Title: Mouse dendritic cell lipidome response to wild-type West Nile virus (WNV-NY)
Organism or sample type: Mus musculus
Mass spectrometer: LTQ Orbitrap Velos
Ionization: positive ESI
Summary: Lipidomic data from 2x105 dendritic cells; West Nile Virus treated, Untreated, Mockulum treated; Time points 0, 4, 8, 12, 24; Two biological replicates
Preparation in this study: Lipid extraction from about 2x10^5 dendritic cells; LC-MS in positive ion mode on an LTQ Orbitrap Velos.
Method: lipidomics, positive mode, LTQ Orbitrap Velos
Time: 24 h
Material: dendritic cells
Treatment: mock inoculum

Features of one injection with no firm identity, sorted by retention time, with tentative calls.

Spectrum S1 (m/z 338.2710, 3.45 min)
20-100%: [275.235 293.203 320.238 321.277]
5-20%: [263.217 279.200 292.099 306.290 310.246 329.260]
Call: Tentative composition C20H36NO3+.

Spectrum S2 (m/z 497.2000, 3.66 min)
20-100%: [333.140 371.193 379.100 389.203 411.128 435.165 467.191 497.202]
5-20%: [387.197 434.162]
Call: Losses from the precursor: CH2O to 467.191. Tentative formulas, best first: C23H33N2O8S+ (score 0.16, explains 86%). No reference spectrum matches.

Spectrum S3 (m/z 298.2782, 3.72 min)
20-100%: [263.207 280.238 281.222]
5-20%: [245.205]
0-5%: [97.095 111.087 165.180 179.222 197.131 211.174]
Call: Tentative composition C18H36NO2+. Some main peaks are unassigned, so the spectrum may be mixed.

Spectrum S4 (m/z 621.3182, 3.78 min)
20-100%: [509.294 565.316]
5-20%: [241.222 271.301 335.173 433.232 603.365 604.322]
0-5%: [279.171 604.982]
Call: Ion formula C33H51O7P2+; adduct and structure open. This scan alone may not settle the call.

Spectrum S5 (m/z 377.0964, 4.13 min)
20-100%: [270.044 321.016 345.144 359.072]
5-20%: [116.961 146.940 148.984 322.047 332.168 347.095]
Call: Reads as calcium adduct ion (CaC17H21O7+). This scan alone may not settle the call. (p = 0.75)

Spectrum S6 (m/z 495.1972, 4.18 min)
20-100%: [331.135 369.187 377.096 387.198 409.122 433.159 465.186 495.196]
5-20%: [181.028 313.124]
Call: Tentative formulas, best first: C21H37O9P2+ (score 0.19, explains 100%). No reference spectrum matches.

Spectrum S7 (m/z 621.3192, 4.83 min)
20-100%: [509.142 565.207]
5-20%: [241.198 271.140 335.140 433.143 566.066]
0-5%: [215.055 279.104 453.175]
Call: Ion formula C33H51O7P2+; adduct and structure open. This scan alone may not settle the call. Some main peaks are unassigned, so the spectrum may be mixed.

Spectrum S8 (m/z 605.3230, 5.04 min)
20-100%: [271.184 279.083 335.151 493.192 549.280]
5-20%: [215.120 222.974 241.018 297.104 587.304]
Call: Ion formula C33H51O6P2+; adduct and structure open. This scan alone may not settle the call.

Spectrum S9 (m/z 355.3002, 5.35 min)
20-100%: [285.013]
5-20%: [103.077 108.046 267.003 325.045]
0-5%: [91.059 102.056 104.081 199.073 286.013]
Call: Reads as siloxane background ion. (p = 0.95)

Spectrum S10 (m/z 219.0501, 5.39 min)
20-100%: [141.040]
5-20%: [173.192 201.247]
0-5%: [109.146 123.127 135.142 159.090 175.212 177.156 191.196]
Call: Tentative composition C12H11O2S+. This scan alone may not settle the call. Some main peaks are unassigned, so the spectrum may be mixed.

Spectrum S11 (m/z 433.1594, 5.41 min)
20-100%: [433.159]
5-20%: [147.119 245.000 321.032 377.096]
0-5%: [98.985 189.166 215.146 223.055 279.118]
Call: Small ions: 147.119 C11H15+. No confident formula. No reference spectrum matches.

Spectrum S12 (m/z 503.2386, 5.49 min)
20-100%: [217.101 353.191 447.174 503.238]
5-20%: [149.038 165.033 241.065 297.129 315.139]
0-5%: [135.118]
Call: Tentative formulas, best first: C24H41O7P2+ (score 0.14, explains 98%). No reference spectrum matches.

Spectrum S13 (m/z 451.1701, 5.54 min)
20-100%: [199.039 245.000 [C5H11O7P2+]]
5-20%: [147.022 [C5H8O3P+] 181.028 [C5H10O5P+] 377.096 [C15H23O7P2+] 395.106 [C15H25O8P2+] 451.170 [C19H33O8P2+ (precursor)]]
0-5%: [117.011 151.017 433.159]
Call: Tentative composition C19H33O8P2+. (p = 0.51)

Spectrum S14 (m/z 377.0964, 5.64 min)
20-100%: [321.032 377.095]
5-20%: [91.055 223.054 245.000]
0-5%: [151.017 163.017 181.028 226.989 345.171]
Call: Reads as metal adduct ion. (p = 0.66)

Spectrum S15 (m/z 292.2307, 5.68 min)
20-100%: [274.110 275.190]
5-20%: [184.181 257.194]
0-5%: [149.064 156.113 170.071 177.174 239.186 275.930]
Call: Tentative composition C18H30NO2+. This scan alone may not settle the call.

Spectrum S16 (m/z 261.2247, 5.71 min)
20-100%: [261.224 [C18H29O+ (precursor)]]
5-20%: [107.087 [C8H11+] 121.103 [C9H13+] 135.118 [C10H15+] 149.134 [C11H17+] 163.150 [C12H19+] 243.214 [C18H27+]]
0-5%: [93.071 [C7H9+] 95.087 [C7H11+] 161.134 [C12H17+]]
Call: Tentatively the lipid FA 18:3 (C18H30O2, [M+H-H2O]+). (p = 0.53)

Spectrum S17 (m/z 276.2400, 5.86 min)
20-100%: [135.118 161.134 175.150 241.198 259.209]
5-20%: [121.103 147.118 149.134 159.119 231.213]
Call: No confident formula. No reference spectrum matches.

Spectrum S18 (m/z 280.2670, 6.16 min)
20-100%: [245.229 [C18H29+] 263.240 [C18H31O+] 280.267 [C18H34NO+ (precursor)]]
5-20%: [95.087 [C7H11+] 109.103 [C8H13+] 114.093 [C6H12NO+] 123.118 [C9H15+] 133.103 [C10H13+] 149.134 [C11H17+] 165.166 [C12H21+]]
Call: Tentatively the lipid FA 18:2 amide (C18H33NO, [M+H]+). (p = 0.58)

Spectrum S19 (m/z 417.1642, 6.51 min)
20-100%: [117.011 147.022 [C5H8O3P+] 165.033 361.100 [C15H23O6P2+] 417.163 [C19H31O6P2+ (precursor)]]
5-20%: [147.118 [C11H15+] 210.994 [C5H9O5P2+] 229.005 [C5H11O6P2+] 305.037 [C11H15O6P2+] 331.089 [C14H21O5P2+]]
Call: [M+H]+ of C19H30O6P2; a weak lead is CC(C)(C)c1ccc(OP2OCC3(COP(O)OC3)CO2)c(C(C)(C)C)c1 or something close to it. (p = 0.52).
Candidates for C19H30O6P2 [M+H]+, with the chance of each: CC(C)(C)c1ccc(OP2OCC3(COP(O)OC3)CO2)c(C(C)(C)C)c1: 0.35 | CC(C)(C)c1cccc(C(C)(C)C)c1OP1OCC2(COP(O)OC2)CO1 (in silico): 0.03 | something else: 0.62

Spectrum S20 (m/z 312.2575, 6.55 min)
20-100%: [277.219 [C18H29O2+] 294.246 [C18H32NO2+] 295.230 [C18H31O3+] 312.260 [C18H34NO3+ (precursor)]]
5-20%: [135.119 [C10H15+] 237.905 259.207 264.177 268.990 276.717]
Call: Tentative composition C18H34NO3+. This scan alone may not settle the call. (p = 0.89)

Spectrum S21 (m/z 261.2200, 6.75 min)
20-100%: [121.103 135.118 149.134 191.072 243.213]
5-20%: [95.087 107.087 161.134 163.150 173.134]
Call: Small ions: 95.087 C7H11+. No confident formula. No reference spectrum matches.

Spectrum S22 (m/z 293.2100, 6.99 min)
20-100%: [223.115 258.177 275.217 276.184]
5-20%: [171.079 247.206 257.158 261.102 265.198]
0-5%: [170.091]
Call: Losses from the precursor: NH3 to 276.184, CH2O2 to 247.206. No confident formula. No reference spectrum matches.

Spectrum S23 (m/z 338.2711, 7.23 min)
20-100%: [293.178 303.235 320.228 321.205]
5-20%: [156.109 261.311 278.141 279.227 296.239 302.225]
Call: Tentative composition C20H36NO3+. Some main peaks are unassigned, so the spectrum may be mixed.

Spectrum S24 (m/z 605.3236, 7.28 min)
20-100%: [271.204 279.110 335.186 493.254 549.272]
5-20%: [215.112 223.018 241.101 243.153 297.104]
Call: Ion formula C33H51O6P2+; adduct and structure open. This scan alone may not settle the call.

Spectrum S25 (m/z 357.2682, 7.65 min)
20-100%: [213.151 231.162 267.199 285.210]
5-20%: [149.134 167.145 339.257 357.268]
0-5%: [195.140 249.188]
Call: Tentative formulas, best first: C20H37O5+ (score 0.72, explains 90%). If right, neutral C20H36O5, [M+H]+. Under C20H37O5+: assigned ions: 339.257 C20H35O4+, 285.210 C16H29O4+, 267.199 C16H27O3+, 231.162 C12H23O4+, 213.151 C12H21O3+, 167.145 C11H19O+, 149.134 C11H17+. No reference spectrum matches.

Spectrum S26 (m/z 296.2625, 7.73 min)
20-100%: [153.129 [C10H17O+] 261.224 [C18H29O+] 279.235 [C18H31O2+] 296.262 [C18H34NO2+ (precursor)]]
5-20%: [95.087 [C7H11+] 109.102 [C8H13+] 135.118 [C10H15+] 155.145 [C10H19O+] 233.229 [C17H29+] 243.214 [C18H27+]]
Call: Tentative composition C18H34NO2+. This scan alone may not settle the call. (p = 0.77)

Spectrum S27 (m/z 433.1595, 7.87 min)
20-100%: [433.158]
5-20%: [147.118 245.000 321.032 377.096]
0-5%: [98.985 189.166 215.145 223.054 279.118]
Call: Small ions: 147.118 C11H15+. No confident formula. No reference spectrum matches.

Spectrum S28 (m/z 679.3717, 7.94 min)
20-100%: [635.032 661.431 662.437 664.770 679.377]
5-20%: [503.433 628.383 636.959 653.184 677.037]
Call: Tentative composition C34H56NaO12+. Some main peaks are unassigned, so the spectrum may be mixed.

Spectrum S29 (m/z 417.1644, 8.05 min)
20-100%: [117.011 147.022 [C5H8O3P+] 165.033 361.100 [C15H23O6P2+] 417.164 [C19H31O6P2+ (precursor)]]
5-20%: [147.118 [C11H15+] 210.994 [C5H9O5P2+] 229.005 [C5H11O6P2+] 305.038 [C11H15O6P2+] 387.153 [C18H29O5P2+]]
Call: [M+H]+ of C19H30O6P2; a weak lead is CC(C)(C)c1ccc(OP2OCC3(COP(O)OC3)CO2)c(C(C)(C)C)c1 or something close to it. (p = 0.52).
Candidates for C19H30O6P2 [M+H]+, with the chance of each: CC(C)(C)c1ccc(OP2OCC3(COP(O)OC3)CO2)c(C(C)(C)C)c1: 0.35 | CC(C)(C)c1cccc(C(C)(C)C)c1OP1OCC2(COP(O)OC2)CO1 (in silico): 0.03 | something else: 0.62

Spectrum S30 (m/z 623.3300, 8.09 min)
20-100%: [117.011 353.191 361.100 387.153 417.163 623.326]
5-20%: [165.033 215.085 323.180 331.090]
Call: Tentative formulas, best first: C33H53O7P2+ (score 0.23, explains 93%). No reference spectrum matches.

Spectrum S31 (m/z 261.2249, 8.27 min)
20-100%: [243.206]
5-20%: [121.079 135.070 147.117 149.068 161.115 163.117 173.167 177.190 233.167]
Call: Tentative composition C18H29O+. This scan alone may not settle the call. Some main peaks are unassigned, so the spectrum may be mixed.

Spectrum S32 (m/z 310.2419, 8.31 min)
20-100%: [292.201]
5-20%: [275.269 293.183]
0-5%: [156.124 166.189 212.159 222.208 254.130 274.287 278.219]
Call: Tentative composition C18H32NO3+. This scan alone may not settle the call.

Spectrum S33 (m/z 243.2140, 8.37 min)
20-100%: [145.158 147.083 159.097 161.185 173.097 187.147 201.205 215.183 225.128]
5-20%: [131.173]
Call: Losses from the precursor: C2H4 to 215.183, C2H2O to 201.205. No confident formula. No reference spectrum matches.

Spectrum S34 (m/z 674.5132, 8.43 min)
20-100%: [117.092 [C6H13O2+] 175.135 [C9H19O3+]]
5-20%: [99.082 [C6H11O+] 115.077 [C6H11O2+] 233.178 [C12H25O4+]]
0-5%: [133.088 145.088 [C7H13O3+] 157.125 208.015 612.151]
Call: [M+NH4]+ of C33H68O12; best candidate, uncertain: PPG (11), CC(O)COC(C)COC(C)COC(C)COC(C)COC(C)COC(C)COC(C)COC(C)COC(C)COC(C)CO. Likely class: Organooxygen compounds. (p = 0.70).
Candidates for C33H68O12 [M+NH4]+, with the chance of each: PPG (11), CC(O)COC(C)COC(C)COC(C)COC(C)COC(C)COC(C)COC(C)COC(C)COC(C)COC(C)CO: 0.70 | something else: 0.30
